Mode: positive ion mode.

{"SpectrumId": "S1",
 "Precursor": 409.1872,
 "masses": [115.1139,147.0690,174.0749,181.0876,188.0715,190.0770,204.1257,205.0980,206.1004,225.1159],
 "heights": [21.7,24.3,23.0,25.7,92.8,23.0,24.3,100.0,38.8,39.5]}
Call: Ion formula probably C22H25N4O4+. This scan alone may not settle the call. RT = 1.1 min.
Peak assignments: 181.0876 C10H13O3+ | 188.0715 C11H10NO2+ | 205.0980 C11H13N2O2+ | 225.1159 C13H13N4+ (C9H12O4 lost)

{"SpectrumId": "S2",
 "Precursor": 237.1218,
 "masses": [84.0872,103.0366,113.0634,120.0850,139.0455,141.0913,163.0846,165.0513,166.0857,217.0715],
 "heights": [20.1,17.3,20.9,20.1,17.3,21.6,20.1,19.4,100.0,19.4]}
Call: Composition C12H17N2O3+; not identified further. This scan alone may not settle the call. RT = 1.1 min

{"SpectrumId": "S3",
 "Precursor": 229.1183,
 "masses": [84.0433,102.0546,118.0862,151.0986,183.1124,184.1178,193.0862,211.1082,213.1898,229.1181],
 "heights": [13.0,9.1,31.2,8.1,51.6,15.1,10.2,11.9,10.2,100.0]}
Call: Ion formula probably C10H17N2O4+. RT = 1.1 min.
Peak assignments: 84.0433 C4H6NO+ (C6H11NO3 lost) | 102.0546 C4H8NO2+ (C6H9NO2 lost) | 118.0862 C5H12NO2+ (C5H5NO2 lost) | 183.1124 C9H15N2O2+ (CH2O2 lost) | 211.1082 C10H15N2O3+ (H2O lost) | 229.1181 precursor
Chance of each structure for C10H16N2O4 [M+H]+: Pyroglutamylvaline, CC(C)C(NC(=O)C1CCC(=O)N1)C(=O)O 0.31 | other 0.69

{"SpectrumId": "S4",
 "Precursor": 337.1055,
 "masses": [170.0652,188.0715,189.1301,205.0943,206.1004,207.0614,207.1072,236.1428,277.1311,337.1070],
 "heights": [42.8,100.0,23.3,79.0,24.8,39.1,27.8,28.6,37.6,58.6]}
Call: Ion formula probably C18H18NaO5+. This ion alone may not settle the call. Much of the strong signal is not assigned to this ion. RT = 1.2 min

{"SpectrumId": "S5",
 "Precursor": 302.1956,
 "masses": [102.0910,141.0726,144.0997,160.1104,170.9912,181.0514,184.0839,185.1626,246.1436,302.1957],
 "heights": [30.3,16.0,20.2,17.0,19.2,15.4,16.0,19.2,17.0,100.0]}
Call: Ion formula probably C15H28NO5+. This scan alone may not settle the call. RT = 1.2 min

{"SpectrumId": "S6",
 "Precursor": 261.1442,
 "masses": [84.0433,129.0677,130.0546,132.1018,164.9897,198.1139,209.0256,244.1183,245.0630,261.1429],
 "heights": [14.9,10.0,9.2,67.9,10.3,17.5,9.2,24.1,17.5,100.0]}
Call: [M+H]+ of C11H20N2O5; a weak lead is gamma-Glutamylleucine, CC(C)CC(NC(=O)CCC(N)C(=O)O)C(=O)O or something close to it. RT = 1.2 min

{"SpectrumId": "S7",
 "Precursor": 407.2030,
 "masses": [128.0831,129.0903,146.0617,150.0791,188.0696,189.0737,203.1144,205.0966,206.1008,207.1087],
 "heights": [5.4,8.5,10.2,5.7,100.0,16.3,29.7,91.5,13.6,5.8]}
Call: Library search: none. Formula: undetermined. RT = 1.2 min

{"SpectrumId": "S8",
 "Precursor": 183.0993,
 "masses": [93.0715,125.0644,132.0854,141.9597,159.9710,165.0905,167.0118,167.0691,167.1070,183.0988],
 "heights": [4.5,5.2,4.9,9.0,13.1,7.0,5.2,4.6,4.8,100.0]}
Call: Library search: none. Formula: undetermined. Losses from the precursor: H2O to 165.0905. RT = 1.3 min

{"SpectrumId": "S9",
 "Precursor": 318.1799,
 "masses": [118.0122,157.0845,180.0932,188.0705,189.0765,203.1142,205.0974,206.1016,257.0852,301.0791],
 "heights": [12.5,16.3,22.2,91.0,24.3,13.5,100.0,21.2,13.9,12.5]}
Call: Ion formula probably C17H24N3O3+. Class: Carboxylic acids and derivatives. RT = 1.3 min.
Peak assignments: 188.0705 C11H10NO2+ (C6H14N2O lost) | 205.0974 C11H13N2O2+ (C6H11NO lost)
Chance of each structure for C17H23N3O3 [M+H]+: H-ile-trp-oh, CCC(C)C(N)C(=O)NC(Cc1c[nH]c2ccccc12)C(=O)O 0.13 | 2-(6-aminohexanoylamino)-3-(1H-indol-3-yl)propanoic acid, NCCCCCC(=O)NC(Cc1c[nH]c2ccccc12)C(=O)O (in silico) 0.05 | other 0.82

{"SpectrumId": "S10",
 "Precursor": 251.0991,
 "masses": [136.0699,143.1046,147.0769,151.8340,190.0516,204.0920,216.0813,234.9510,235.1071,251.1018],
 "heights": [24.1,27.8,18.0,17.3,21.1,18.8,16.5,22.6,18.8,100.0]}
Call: Composition C10H16N2NaO4+; not identified further. This ion alone may not settle the call. RT = 1.4 min

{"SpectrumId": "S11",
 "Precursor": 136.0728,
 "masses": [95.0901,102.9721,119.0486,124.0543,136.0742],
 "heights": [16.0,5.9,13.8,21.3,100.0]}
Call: Ion formula probably C6H11NNaO+. This scan alone may not settle the call. RT = 1.4 min

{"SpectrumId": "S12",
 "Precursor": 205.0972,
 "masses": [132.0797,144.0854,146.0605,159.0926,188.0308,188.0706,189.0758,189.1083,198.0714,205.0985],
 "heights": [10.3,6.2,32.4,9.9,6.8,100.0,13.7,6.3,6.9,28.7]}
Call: [M+H]+ of C11H12N2O2, probably Tryptophan, NC(Cc1c[nH]c2ccccc12)C(=O)O. Class: Indoles and derivatives. This scan alone may not settle the call. RT = 1.4 min.
Peak assignments: 132.0797 C9H10N+ from *Cc1c[nH]c2ccccc12 | 146.0605 C9H8NO+ (C2H5NO lost) | 159.0926 C10H11N2+ tryptophan immonium | 188.0706 C11H10NO2+ (NH3 lost) | 205.0985 precursor
Chance of each structure for C11H12N2O2 [M+H]+: Tryptophan, NC(Cc1c[nH]c2ccccc12)C(=O)O 0.72 | other 0.28

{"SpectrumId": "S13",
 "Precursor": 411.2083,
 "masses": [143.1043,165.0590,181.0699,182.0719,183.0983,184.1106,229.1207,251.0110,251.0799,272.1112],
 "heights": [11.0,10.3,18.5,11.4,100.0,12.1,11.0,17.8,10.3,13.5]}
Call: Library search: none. Formula: undetermined. RT = 1.5 min

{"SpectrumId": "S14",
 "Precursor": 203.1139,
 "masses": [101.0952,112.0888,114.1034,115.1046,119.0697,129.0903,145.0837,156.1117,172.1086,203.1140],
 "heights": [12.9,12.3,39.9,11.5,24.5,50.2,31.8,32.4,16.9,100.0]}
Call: Composition C7H15N4O3+; not identified further. Class: Organonitrogen compounds. RT = 1.5 min.
Peak assignments: 112.0888 C5H10N3+ (C2H5NO3 lost) | 114.1034 C5H12N3+ (C2H3NO3 lost) | 119.0697 C5H11O3+ (C2H4N4 lost) | 203.1140 precursor

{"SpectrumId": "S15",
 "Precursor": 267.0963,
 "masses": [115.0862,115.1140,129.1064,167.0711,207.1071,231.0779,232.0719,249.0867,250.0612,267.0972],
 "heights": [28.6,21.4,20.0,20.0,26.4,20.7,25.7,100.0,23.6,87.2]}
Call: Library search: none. Candidate ion formulas, none certain: C12H15N2O5+ (44% of fragment height). The first would be C12H14N2O5 as [M+H]+. Under C12H15N2O5+: fragment formulas: 249.0867 C12H13N2O4+, 231.0779 C12H11N2O3+, 167.0711 C9H11O3+, 115.0862 C5H11N2O+. Losses from the precursor: H2O to 249.0867. RT = 1.5 min

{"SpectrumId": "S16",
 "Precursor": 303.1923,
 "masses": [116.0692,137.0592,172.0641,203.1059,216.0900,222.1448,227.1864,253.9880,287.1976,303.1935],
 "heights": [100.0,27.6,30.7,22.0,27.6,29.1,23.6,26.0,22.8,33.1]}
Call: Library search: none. Formula: undetermined. Low-mass fragments fit 116.0692 C5H10NO2+. RT = 1.5 min

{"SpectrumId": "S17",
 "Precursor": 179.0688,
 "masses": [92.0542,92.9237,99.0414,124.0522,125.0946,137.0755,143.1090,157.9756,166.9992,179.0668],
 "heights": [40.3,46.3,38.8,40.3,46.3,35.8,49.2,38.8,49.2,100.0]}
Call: Ion formula probably C8H12NaO3+. This ion alone may not settle the call. Much of the strong signal is not assigned to this ion. RT = 1.5 min

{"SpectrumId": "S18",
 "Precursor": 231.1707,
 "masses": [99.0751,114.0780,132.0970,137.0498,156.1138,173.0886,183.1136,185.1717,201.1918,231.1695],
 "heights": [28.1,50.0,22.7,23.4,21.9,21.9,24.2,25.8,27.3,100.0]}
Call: Ion formula probably C11H23N2O3+. This scan alone may not settle the call. RT = 1.5 min

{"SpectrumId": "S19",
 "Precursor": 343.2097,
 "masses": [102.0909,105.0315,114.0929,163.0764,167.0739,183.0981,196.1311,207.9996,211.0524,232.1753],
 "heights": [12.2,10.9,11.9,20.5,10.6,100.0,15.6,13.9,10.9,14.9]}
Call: Composition C16H32NaO6+; not identified further. This scan alone may not settle the call. RT = 1.5 min.
Peak assignments: 163.0764 C10H11O2+ (C6H21NaO4 lost) | 183.0981 C8H16NaO3+ (C8H16O3 lost)

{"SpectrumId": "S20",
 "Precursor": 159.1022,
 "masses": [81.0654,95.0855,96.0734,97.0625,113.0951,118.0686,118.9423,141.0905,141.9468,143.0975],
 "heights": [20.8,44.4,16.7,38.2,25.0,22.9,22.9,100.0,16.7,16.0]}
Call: C8H15O3+; most likely C8H14O3 as [M+H]+. No structure assigned. This scan alone may not settle the call. RT = 1.6 min.
Peak assignments: 95.0855 C7H11+ (CH2O2 + H2O lost) | 113.0951 C7H13O+ (CH2O2 lost) | 141.0905 C8H13O2+ (H2O lost)

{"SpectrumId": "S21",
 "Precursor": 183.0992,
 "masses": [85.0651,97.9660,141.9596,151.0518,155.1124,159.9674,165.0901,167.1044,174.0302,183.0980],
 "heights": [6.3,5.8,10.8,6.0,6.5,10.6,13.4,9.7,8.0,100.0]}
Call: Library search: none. Formula: undetermined. Losses from the precursor: H2O to 165.0901. RT = 1.6 min

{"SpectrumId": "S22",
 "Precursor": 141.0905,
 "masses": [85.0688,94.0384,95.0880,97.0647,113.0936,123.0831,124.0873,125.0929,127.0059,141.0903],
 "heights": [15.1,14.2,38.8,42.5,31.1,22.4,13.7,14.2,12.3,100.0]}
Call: Composition C8H13O2+; not identified further. RT = 1.7 min

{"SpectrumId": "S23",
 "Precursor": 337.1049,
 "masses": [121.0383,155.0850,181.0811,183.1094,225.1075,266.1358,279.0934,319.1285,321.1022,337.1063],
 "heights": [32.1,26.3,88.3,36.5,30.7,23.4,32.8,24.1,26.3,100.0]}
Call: Ion formula probably C18H18NaO5+. This ion alone may not settle the call. Much of the strong signal is not assigned to this ion. RT = 1.7 min

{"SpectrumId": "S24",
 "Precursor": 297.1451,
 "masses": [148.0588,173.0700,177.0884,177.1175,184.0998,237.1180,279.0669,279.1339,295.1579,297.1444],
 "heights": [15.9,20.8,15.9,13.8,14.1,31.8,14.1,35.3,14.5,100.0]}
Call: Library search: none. Formula: undetermined. Losses from the precursor: H2O to 279.1339. RT = 1.7 min

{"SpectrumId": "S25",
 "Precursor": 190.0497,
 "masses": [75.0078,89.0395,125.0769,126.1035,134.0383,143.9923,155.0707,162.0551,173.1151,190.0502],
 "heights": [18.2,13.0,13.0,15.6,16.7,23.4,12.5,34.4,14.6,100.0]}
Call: Ion formula probably C10H8NO3+. RT = 1.9 min

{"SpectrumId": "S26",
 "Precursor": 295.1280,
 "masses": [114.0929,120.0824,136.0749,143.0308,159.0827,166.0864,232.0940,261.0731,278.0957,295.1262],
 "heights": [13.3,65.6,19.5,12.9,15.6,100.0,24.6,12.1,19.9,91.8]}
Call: Tentatively Glutamylphenylalanine, NC(CCC(=O)NC(Cc1ccccc1)C(=O)O)C(=O)O (C14H18N2O5, [M+H]+). Class: Carboxylic acids and derivatives. RT = 1.9 min.
Peak assignments: 114.0929 C6H12NO+ (C8H7NO4 lost) | 120.0824 C8H10N+ (C6H9NO5 lost) | 136.0749 C8H10NO+ (C6H9NO4 lost) | 166.0864 C9H12NO2+ (C5H7NO3 lost) | 295.1262 precursor
Chance of each structure for C14H18N2O5 [M+H]+: Glutamylphenylalanine, NC(CCC(=O)NC(Cc1ccccc1)C(=O)O)C(=O)O 0.62 | other 0.38

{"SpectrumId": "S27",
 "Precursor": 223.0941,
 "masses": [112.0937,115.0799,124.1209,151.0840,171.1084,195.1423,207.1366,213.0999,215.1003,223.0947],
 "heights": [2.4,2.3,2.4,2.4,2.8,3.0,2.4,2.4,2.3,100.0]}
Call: Ion formula probably C10H16NaO4+. This scan alone may not settle the call. RT = 1.9 min

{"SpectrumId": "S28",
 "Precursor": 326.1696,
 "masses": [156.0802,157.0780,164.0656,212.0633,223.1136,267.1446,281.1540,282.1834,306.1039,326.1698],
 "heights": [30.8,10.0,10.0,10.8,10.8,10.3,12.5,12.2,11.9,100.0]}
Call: Ion formula probably C15H24N3O5+. This scan alone may not settle the call. RT = 1.9 min.
Peak assignments: 156.0802 C11H10N+ (C4H14N2O5 lost) | 157.0780 C10H9N2+ (C5H15NO5 lost) | 164.0656 C4H10N3O4+ (C11H14O lost) | 282.1834 C14H24N3O3+ (CO2 lost) | 326.1698 precursor
Chance of each structure for C15H23N3O5 [M+H]+: O=C(O)CCCCCCCC(=O)NC(Cc1cnc[nH]1)C(=O)O (in silico) 0.13 | other 0.87

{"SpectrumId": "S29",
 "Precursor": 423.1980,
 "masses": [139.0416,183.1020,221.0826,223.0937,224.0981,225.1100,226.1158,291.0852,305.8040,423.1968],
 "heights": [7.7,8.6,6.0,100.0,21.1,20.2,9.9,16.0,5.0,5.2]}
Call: Ion formula probably C20H32NaO8+. This scan alone may not settle the call. RT = 1.9 min.
Peak assignments: 183.1020 C10H15O3+ | 221.0826 C12H13O4+ | 223.0937 C10H16NaO4+ | 291.0852 C13H16NaO6+ (C7H16O2 lost) | 423.1968 precursor

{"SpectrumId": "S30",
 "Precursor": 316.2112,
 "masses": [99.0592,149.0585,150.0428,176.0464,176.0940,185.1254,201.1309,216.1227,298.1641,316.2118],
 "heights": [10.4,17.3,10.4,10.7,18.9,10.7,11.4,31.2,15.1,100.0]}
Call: Ion formula probably C16H30NO5+. This scan alone may not settle the call. RT = 2.0 min

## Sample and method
Source: Homo sapiens
MS platform: maXis
Study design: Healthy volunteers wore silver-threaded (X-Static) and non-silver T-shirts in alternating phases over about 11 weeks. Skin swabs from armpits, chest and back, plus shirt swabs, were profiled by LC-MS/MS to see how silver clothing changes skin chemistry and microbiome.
Sample: clinical group: healthy; time: Week 8; material: skin swab, lower back; method: reverse phase C18, positive ESI, Maxis Impact II
Study: Lululemon clothes study
